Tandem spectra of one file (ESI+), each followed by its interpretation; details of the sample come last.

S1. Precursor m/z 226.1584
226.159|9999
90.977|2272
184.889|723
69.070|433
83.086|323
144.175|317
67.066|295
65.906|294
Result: Ion formula probably C16H20N+. This scan alone may not settle the call. It comes off at 9.3 min.

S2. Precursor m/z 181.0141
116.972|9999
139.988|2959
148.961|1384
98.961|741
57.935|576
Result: Likely inorganic or metal-containing ion. It comes off at 9.3 min.

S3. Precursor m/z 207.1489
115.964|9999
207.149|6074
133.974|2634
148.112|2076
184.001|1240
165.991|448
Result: Composition C12H19N2O+; not identified further. This ion alone may not settle the call. It comes off at 9.3 min.

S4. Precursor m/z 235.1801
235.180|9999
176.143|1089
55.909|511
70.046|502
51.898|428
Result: Ion C14H23N2O+, likely [M+H]+ of C14H22N2O; structure open. It comes off at 9.3 min.

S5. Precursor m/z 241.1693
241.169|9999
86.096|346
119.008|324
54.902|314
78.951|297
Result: Ion formula probably C16H21N2+. This scan alone may not settle the call. It comes off at 9.4 min.

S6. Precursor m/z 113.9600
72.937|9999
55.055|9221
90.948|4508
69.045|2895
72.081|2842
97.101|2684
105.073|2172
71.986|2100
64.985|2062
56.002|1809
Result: Likely inorganic or metal-containing ion. This scan alone may not settle the call. It comes off at 9.4 min.

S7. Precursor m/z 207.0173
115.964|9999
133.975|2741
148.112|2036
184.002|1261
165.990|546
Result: Likely inorganic or metal-containing ion. It comes off at 9.4 min.

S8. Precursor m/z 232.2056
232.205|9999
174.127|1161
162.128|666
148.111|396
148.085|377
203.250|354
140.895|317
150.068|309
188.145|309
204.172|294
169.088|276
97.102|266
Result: Composition C16H26N+; not identified further. This scan alone may not settle the call. It comes off at 9.4 min.
Peak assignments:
  97.102 C7H13+ loss of C9H13N
  148.111 C10H14N+ loss of C6H12
  162.128 C11H16N+ loss of C5H10
  174.127 C12H16N+ loss of C4H10
  232.205 C16H26N+ (precursor)

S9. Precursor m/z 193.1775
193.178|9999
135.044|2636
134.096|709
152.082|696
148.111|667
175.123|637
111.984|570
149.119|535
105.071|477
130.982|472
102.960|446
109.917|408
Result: Ion formula probably C13H22N+. What was isolated is the M+1 isotope of that ion. It comes off at 9.4 min.

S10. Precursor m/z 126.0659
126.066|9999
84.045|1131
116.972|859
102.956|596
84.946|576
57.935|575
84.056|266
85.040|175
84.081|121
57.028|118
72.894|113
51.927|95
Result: Ion formula probably C5H8N3O+. This scan alone may not settle the call. It comes off at 9.5 min.

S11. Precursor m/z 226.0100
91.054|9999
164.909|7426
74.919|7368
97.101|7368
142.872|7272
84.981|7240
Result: Likely inorganic or metal-containing ion. It comes off at 9.6 min.

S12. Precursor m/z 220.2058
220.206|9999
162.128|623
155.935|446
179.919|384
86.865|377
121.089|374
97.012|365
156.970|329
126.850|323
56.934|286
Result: Ion formula probably C15H26N+. It comes off at 9.7 min.

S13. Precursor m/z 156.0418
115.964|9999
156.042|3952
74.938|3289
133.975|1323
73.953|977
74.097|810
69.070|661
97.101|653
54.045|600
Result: Likely inorganic or metal-containing ion. This scan alone may not settle the call. It comes off at 9.7 min.

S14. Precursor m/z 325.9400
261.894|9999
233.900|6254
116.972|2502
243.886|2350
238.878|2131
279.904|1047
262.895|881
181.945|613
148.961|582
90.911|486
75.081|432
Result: Likely inorganic or metal-containing ion. It comes off at 9.7 min.

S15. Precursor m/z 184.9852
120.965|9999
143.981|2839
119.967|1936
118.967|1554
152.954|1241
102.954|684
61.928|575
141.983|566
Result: Likely inorganic or metal-containing ion. It comes off at 9.7 min.

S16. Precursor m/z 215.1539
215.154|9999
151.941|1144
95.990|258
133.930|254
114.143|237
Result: Likely inorganic or metal-containing ion. This scan alone may not settle the call. It comes off at 9.8 min.

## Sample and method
Organism or sample type: Rattus norvegicus
Instrument: Q Exactive
Extract: 50% MeOH
Method: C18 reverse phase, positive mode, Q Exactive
Setting: site NY
Material: cecum
Title: CMI - SEED - Cecum Metabolomics
